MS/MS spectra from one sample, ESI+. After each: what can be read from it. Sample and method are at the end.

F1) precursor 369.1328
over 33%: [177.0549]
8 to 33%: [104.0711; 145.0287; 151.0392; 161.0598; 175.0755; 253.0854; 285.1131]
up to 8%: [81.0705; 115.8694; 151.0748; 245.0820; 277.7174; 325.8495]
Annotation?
[M+H]+ of C21H20O6, probably curcumin, COc1cc(C=CC(=O)CC(=O)C=Cc2ccc(O)c(OC)c2)ccc1O. Confidence 0.83. Observed at 395 s.
Ranked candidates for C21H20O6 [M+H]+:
  curcumin, COc1cc(C=CC(=O)CC(=O)C=Cc2ccc(O)c(OC)c2)ccc1O (83%)
  something else (17%)
Peaks:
  m/z 81.0705 C6H9+
  m/z 145.0287 C9H5O2+
  m/z 151.0392 C8H7O3+
  m/z 151.0748 C9H11O2+ (*C=Cc1ccc(O)c(OC)c1)
  m/z 161.0598 C10H9O2+
  m/z 175.0755 C11H11O2+ (C10H10O4 lost)
  m/z 177.0549 C10H9O3+ feruloyl acylium
  m/z 245.0820 C14H13O4+ (*C=CC(=O)CC(=O)C=Cc1ccc(O)c(OC)c1)
  m/z 285.1131 C17H17O4+ (C4H4O2 lost)

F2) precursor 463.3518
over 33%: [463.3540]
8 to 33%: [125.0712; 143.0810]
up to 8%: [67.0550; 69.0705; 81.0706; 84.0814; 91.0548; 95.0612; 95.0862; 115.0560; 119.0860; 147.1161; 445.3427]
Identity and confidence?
Tentative composition C27H47N2O4+. This scan alone may not settle the call. Confidence 0.74. Observed at 301 s.
Peaks:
  m/z 67.0550 C5H7+
  m/z 69.0705 C5H9+
  m/z 81.0706 C6H9+
  m/z 84.0814 C5H10N+
  m/z 91.0548 C7H7+
  m/z 95.0612 C5H7N2+
  m/z 95.0862 C7H11+
  m/z 119.0860 C9H11+
  m/z 125.0712 C6H9N2O+
  m/z 143.0810 C6H11N2O2+
  m/z 445.3427 C27H45N2O3+ (H2O lost)
  m/z 463.3540 C27H47N2O4+ precursor

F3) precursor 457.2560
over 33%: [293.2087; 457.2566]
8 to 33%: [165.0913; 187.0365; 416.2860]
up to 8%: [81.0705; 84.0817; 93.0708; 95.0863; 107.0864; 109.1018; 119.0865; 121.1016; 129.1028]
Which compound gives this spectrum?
By mass alone: 129.1028 C6H13N2O+, 121.1016 C9H13+, 109.1018 C8H13+, 107.0864 C8H11+, 95.0863 C7H11+, 81.0705 C6H9+. Observed at 293 s.

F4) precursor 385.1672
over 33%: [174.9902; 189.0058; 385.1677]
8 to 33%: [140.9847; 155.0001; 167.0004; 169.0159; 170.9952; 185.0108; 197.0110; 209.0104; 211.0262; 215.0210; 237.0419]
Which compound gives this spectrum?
Probably not a sample metabolite as such: nickel adduct ion, NiC14H35N2O4S+. Confidence 0.56. Observed at 381 s.

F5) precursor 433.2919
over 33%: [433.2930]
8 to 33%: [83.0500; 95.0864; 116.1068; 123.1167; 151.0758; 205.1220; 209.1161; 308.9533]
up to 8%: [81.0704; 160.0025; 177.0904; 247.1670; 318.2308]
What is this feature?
Tentative composition C24H42NaO5+. Another ion of the same compound would help confirm this. Confidence 0.86. Observed at 380 s.
Peaks:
  m/z 81.0704 C6H9+
  m/z 83.0500 C5H7O+
  m/z 95.0864 C7H11+
  m/z 123.1167 C9H15+
  m/z 151.0758 C9H11O2+
  m/z 205.1220 C13H17O2+
  m/z 209.1161 C10H18NaO3+
  m/z 247.1670 C14H24NaO2+ (C10H18O3 lost)
  m/z 433.2930 C24H42NaO5+ precursor

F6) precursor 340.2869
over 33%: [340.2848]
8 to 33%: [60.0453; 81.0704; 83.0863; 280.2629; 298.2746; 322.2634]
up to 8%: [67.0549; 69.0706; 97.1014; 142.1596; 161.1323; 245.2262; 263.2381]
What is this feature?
By mass alone: 142.1596 C9H20N+, 97.1014 C7H13+, 83.0863 C6H11+, 81.0704 C6H9+, 69.0706 C5H9+, 67.0549 C5H7+. Observed at 361 s.

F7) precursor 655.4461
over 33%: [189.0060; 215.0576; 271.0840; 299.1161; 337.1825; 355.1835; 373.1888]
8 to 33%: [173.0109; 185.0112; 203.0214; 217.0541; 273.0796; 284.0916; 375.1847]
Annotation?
Candidate ion formulas, none certain: C35H64N2O7P+ 0.12. Observed at 355 s.

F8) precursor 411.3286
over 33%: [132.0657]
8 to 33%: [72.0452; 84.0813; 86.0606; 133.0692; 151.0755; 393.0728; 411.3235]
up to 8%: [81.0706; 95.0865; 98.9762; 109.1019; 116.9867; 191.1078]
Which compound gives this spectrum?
By mass alone: 132.0657 C5H10NO3+, 86.0606 C4H8NO+, 84.0813 C5H10N+, 81.0706 C6H9+, 72.0452 C3H6NO+. Observed at 311 s.

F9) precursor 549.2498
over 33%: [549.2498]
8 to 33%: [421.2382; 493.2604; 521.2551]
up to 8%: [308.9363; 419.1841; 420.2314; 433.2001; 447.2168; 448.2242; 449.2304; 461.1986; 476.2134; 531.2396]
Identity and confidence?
Losses from the precursor: CO to 521.2551. Candidate ion formulas, none certain: C27H42NaO8S+ 0.26. Observed at 378 s.

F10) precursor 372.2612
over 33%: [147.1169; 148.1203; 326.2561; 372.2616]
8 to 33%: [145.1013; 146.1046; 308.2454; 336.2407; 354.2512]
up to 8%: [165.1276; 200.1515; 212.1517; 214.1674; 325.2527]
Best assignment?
Tentative composition C24H35O3+. The selected precursor is its M+1 isotope peak. Observed at 281 s.

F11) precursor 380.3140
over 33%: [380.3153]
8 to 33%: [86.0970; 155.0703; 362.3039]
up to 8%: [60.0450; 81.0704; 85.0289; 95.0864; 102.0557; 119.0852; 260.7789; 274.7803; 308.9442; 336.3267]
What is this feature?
Tentative composition C23H42NO3+. This scan alone may not settle the call. Confidence 0.82. Observed at 317 s.
Peaks:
  m/z 60.0450 C2H6NO+
  m/z 81.0704 C6H9+
  m/z 85.0289 C4H5O2+
  m/z 86.0970 C5H12N+
  m/z 95.0864 C7H11+
  m/z 102.0557 C4H8NO2+
  m/z 119.0852 C9H11+
  m/z 155.0703 C8H11O3+
  m/z 336.3267 C22H42NO+ (CO2 lost)
  m/z 380.3153 C23H42NO3+ precursor

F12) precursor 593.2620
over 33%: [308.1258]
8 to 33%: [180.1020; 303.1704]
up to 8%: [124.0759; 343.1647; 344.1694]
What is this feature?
[2M+Na]+ of C17H19NO3, probably Piperine, O=C(C=CC=Cc1ccc2c(c1)OCO2)N1CCCCC1. Likely class: Benzodioxoles. Another ion of the same compound would help confirm this. Confidence 0.86. Observed at 274 s.
Peaks:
  m/z 180.1020 C10H14NO2+
  m/z 303.1704 C17H23N2O3+
  m/z 308.1258 C17H19NNaO3+

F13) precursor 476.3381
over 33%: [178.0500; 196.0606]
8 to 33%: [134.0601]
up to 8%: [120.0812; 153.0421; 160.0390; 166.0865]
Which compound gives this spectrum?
Candidate ion formulas, none certain: C28H46NO5+ 0.71. Under C28H46NO5+: assigned ions: 196.0606 C9H10NO4+, 178.0500 C9H8NO3+, 166.0865 C9H12NO2+, 160.0390 C9H6NO2+, 134.0601 C8H8NO+, 120.0812 C8H10N+. Observed at 380 s.

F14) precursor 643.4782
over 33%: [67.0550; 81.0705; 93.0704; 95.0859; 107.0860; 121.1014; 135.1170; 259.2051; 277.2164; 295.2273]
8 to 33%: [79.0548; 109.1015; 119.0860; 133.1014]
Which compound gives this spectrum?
Candidate ion formulas, none certain: C36H67O9+ 0.78. The first would be C36H66O9 as [M+H]+. Under C36H67O9+: peaks explained: 295.2273 C18H31O3+, 277.2164 C18H29O2+, 135.1170 C10H15+, 133.1014 C10H13+, 121.1014 C9H13+, 119.0860 C9H11+, 109.1015 C8H13+, 107.0860 C8H11+, 95.0859 C7H11+, 93.0704 C7H9+, 81.0705 C6H9+, 79.0548 C6H7+, 67.0550 C5H7+. Observed at 294 s.

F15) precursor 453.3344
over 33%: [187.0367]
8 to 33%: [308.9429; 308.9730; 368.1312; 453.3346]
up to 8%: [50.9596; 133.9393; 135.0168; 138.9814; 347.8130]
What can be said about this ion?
Tentative composition C28H46NaO3+. Another ion of the same compound would help confirm this. Confidence 0.76. Observed at 468 s.
Peaks:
  m/z 187.0367 C9H8NaO3+
  m/z 453.3346 C28H46NaO3+ precursor

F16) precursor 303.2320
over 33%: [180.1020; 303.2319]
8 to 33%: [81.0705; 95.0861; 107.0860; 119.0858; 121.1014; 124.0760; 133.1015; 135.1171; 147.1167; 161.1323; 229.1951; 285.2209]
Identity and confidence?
Ion formula C20H31O2+; adduct and structure open. Confidence 1.00. Observed at 277 s.
Peaks:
  m/z 81.0705 C6H9+
  m/z 95.0861 C7H11+
  m/z 107.0860 C8H11+ (C12H20O2 lost)
  m/z 119.0858 C9H11+ (C11H20O2 lost)
  m/z 121.1014 C9H13+ (C11H18O2 lost)
  m/z 133.1015 C10H13+ (C10H18O2 lost)
  m/z 135.1171 C10H15+ (C10H16O2 lost)
  m/z 147.1167 C11H15+ (C9H16O2 lost)
  m/z 161.1323 C12H17+ (C8H14O2 lost)
  m/z 229.1951 C17H25+ (C3H6O2 lost)
  m/z 285.2209 C20H29O+ (H2O lost)
  m/z 303.2319 C20H31O2+ precursor

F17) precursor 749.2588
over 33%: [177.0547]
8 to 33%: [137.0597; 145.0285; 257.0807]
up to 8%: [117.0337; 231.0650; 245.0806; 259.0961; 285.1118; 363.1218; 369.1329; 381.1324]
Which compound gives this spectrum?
Tentative composition C43H41O12+. Confidence 0.53. Observed at 285 s.
Peaks:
  m/z 117.0337 C8H5O+
  m/z 137.0597 C8H9O2+
  m/z 145.0285 C9H5O2+
  m/z 177.0547 C10H9O3+
  m/z 231.0650 C13H11O4+
  m/z 257.0807 C15H13O4+
  m/z 259.0961 C15H15O4+

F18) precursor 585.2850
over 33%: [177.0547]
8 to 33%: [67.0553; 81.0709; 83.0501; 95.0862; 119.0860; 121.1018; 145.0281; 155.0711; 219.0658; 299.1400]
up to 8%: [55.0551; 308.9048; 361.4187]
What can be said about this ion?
Tentative composition C36H41O7+. This scan alone may not settle the call. Confidence 0.84. Observed at 311 s.
Peaks:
  m/z 55.0551 C4H7+
  m/z 67.0553 C5H7+
  m/z 81.0709 C6H9+
  m/z 83.0501 C5H7O+
  m/z 95.0862 C7H11+
  m/z 119.0860 C9H11+
  m/z 121.1018 C9H13+
  m/z 145.0281 C9H5O2+
  m/z 155.0711 C8H11O3+
  m/z 177.0547 C10H9O3+
  m/z 219.0658 C12H11O4+

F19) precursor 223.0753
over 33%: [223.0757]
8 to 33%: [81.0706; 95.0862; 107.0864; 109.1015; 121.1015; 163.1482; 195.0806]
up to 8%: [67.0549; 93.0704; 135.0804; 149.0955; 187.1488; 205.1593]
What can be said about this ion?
Tentative composition C15H11O2+. Observed at 275 s.

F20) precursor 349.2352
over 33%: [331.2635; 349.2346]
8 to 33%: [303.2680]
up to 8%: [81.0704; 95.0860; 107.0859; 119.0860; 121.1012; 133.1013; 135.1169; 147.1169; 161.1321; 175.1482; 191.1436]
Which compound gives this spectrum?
Ion formula C19H34NaO4+; adduct and structure open. Another ion of the same compound would help confirm this. Some main peaks are unassigned, so the spectrum may be mixed. Observed at 305 s.

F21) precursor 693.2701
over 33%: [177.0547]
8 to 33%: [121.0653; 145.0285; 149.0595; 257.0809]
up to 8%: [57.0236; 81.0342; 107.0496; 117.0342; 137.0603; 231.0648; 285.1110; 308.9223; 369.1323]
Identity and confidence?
By mass alone: 137.0603 C8H9O2+, 121.0653 C8H9O+, 107.0496 C7H7O+. Candidate ion formulas, none certain: C25H51NaO18P+ 0.22. Observed at 290 s.

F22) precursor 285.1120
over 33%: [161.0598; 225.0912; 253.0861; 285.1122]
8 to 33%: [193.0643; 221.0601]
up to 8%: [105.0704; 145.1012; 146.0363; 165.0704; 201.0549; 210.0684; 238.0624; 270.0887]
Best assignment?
Tentatively guaiacyl chalcone, COc1cc(C=CC(O)c2ccc(O)c(OC)c2)ccc1O or a related isomer (C17H18O5, [M+H-H2O]+). Confidence 0.51. Observed at 285 s.
Ranked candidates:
  guaiacyl chalcone, COc1cc(C=CC(O)c2ccc(O)c(OC)c2)ccc1O as [M+H-H2O]+ (39%)
  COc1cc(C=C=Cc2ccc(O)c(OC)c2)ccc1O as [M+H]+ (4%)
  something else (57%)
Peaks:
  m/z 105.0704 C8H9+ (C9H8O4 lost)
  m/z 145.1012 C11H13+ (C6H4O4 lost)
  m/z 161.0598 C10H9O2+ (C7H8O2 lost)
  m/z 165.0704 C13H9+ (C4H8O4 lost)
  m/z 193.0643 C14H9O+ (C3H8O3 lost)
  m/z 201.0549 C12H9O3+ (C5H8O lost)
  m/z 221.0601 C15H9O2+ (C2H8O2 lost)
  m/z 225.0912 C15H13O2+ (C2H4O2 lost)
  m/z 253.0861 C16H13O3+ (CH4O lost)
  m/z 285.1122 C17H17O4+ precursor

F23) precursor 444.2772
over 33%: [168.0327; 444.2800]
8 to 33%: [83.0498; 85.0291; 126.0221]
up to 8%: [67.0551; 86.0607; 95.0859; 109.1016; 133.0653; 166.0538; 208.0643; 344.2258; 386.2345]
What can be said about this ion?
By mass alone: 95.0859 C7H11+, 85.0291 C4H5O2+, 83.0498 C5H7O+. Candidate ion formulas, none certain: C23H42NO5S+ 0.44. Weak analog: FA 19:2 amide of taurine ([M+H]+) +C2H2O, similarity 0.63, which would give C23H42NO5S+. Observed at 282 s.

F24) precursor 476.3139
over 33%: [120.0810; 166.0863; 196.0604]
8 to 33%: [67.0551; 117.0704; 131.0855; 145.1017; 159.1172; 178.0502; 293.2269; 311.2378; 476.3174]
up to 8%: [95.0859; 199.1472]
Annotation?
A weak lead: FA 22:6 amide of phenylalanine, C31H41NO3, [M+H]+. Confidence 0.56. Observed at 384 s.
Peaks:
  m/z 67.0551 C5H7+
  m/z 95.0859 C7H11+
  m/z 117.0704 C9H9+
  m/z 120.0810 C8H10N+
  m/z 131.0855 C10H11+
  m/z 145.1017 C11H13+
  m/z 159.1172 C12H15+
  m/z 166.0863 C9H12NO2+
  m/z 178.0502 C9H8NO3+
  m/z 293.2269 C22H29+ (C9H13NO3 lost)
  m/z 311.2378 C22H31O+ (C9H11NO2 lost)
  m/z 476.3174 C31H42NO3+ precursor

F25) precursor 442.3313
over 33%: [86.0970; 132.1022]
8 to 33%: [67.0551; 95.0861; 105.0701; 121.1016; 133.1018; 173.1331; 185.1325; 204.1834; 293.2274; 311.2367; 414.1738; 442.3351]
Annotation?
A weak lead: FA 22:6 amide of leucine, C28H43NO3, [M+H]+. Confidence 0.59. Observed at 385 s.
Peaks:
  m/z 67.0551 C5H7+
  m/z 86.0970 C5H12N+
  m/z 95.0861 C7H11+
  m/z 105.0701 C8H9+
  m/z 121.1016 C9H13+
  m/z 132.1022 C6H14NO2+
  m/z 133.1018 C10H13+
  m/z 173.1331 C13H17+
  m/z 185.1325 C14H17+
  m/z 293.2274 C22H29+ (C6H15NO3 lost)
  m/z 311.2367 C22H31O+ (C6H13NO2 lost)
  m/z 442.3351 C28H44NO3+ precursor

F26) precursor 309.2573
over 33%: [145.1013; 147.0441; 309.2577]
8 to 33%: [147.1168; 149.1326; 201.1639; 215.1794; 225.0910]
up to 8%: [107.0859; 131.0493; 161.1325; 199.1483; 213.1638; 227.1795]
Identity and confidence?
Ion formula C23H33+; adduct and structure open. Possibly formed in the source. Confidence 0.94. Observed at 278 s.
Peaks:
  m/z 107.0859 C8H11+
  m/z 145.1013 C11H13+ (C12H20 lost)
  m/z 147.1168 C11H15+ (C12H18 lost)
  m/z 149.1326 C11H17+ (C12H16 lost)
  m/z 161.1325 C12H17+ (C11H16 lost)
  m/z 199.1483 C15H19+ (C8H14 lost)
  m/z 201.1639 C15H21+ (C8H12 lost)
  m/z 213.1638 C16H21+ (C7H12 lost)
  m/z 215.1794 C16H23+ (C7H10 lost)
  m/z 227.1795 C17H23+ (C6H10 lost)
  m/z 309.2577 C23H33+ precursor

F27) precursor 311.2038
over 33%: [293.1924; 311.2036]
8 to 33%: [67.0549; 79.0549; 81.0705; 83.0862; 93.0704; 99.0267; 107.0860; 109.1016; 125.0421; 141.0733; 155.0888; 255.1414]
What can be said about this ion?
Losses from the precursor: C4H8 to 255.1414. By mass alone: 109.1016 C8H13+, 107.0860 C8H11+, 93.0704 C7H9+, 83.0862 C6H11+, 81.0705 C6H9+, 79.0549 C6H7+, 67.0549 C5H7+. Observed at 289 s.

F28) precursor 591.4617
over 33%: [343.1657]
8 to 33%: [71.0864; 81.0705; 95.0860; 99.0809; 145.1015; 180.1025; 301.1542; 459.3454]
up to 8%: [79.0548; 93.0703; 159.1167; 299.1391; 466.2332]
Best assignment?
Tentative composition C36H63O6+. Some main peaks are unassigned, so the spectrum may be mixed. Observed at 316 s.

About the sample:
Organism or sample type: Homo sapiens
Instrument: Q Exactive
Run details: time: visit T2; treatment: anti-inflammatory diet; method: C18 reverse phase, ESI positive, Q Exactive; clinical group: rheumatoid arthritis; material: feces; extract: methanol-water (1:1)
Data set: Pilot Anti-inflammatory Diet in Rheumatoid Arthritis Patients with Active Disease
Tags: rheumatoid arthritis, diet
MassIVE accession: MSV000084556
